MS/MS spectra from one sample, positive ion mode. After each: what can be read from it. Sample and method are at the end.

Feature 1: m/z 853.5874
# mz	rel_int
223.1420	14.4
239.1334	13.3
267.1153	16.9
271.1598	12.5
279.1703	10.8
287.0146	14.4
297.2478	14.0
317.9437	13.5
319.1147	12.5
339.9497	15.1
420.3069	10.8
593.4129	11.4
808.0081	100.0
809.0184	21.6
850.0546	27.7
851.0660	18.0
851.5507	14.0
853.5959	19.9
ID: Best ion formula, uncertain: C42H86NaO15+. This ion alone may not settle the call. Much of the strong signal is not assigned to this ion. RT = 8.7 min

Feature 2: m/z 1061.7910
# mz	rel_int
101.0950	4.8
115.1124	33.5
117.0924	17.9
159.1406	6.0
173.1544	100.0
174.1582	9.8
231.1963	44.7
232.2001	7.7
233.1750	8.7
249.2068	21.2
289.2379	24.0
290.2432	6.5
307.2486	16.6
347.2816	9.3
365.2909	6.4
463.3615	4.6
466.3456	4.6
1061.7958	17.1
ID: Small ions: 173.1544 C10H21O2+, 115.1124 C7H15O+. RT = 8.5 min

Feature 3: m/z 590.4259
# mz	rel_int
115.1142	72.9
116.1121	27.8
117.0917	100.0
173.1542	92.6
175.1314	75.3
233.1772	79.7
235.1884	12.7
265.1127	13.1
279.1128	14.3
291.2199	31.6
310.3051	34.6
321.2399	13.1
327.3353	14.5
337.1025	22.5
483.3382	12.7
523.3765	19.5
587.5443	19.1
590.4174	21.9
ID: Small ions: 173.1542 C10H21O2+, 117.0917 C6H13O2+. RT = 8.7 min

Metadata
Organism: Homo sapiens
Acquired on: maXis
Preparation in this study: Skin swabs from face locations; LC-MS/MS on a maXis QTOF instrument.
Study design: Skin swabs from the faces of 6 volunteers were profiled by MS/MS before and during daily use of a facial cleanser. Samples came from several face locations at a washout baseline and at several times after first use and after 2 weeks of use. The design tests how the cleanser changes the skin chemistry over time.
Treatment: no cleanser (washout, water only)
Time: end of washout, week 4
Material: facial skin swab
Title: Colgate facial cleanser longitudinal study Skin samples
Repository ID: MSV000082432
